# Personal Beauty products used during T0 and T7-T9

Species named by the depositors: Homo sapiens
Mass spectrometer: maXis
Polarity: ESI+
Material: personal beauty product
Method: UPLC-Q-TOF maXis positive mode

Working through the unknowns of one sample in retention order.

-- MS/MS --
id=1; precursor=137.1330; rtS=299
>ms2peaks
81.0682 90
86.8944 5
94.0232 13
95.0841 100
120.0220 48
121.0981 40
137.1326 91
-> The ion is C10H17+.

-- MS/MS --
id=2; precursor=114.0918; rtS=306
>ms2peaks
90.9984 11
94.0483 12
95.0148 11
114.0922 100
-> Ion formula probably C6H12NO+.

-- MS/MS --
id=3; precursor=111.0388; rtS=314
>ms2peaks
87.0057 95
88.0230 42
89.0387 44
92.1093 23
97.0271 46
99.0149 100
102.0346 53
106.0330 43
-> Not annotated.

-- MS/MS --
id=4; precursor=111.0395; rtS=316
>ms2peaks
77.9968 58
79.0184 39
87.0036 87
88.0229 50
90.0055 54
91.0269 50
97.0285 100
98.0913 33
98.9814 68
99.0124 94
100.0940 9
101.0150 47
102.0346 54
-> Unknown.

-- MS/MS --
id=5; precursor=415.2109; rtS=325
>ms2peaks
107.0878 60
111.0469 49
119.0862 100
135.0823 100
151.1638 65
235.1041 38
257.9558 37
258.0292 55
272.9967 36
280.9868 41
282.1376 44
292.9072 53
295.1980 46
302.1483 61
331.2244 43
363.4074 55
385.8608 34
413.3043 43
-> Ion formula probably C24H31O6+. This scan alone may not settle the call. Much of the strong signal is not assigned to this ion.

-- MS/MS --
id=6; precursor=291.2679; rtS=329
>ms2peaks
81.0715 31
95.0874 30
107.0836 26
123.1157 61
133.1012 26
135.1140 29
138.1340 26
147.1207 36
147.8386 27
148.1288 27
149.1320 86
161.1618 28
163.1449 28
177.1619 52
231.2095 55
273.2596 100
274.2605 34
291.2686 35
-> The ion is C20H35O+. Much of the strong signal is not assigned to this ion.

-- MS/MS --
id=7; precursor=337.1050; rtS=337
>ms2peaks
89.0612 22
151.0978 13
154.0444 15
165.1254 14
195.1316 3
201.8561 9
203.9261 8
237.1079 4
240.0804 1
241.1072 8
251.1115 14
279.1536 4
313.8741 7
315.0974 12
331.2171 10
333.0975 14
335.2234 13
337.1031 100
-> The ion is C18H18NaO5+. Another ion of the same compound would help confirm this.

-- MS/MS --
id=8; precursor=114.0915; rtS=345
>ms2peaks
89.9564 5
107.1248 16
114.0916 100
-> Ion formula probably C6H12NO+. This scan alone may not settle the call.
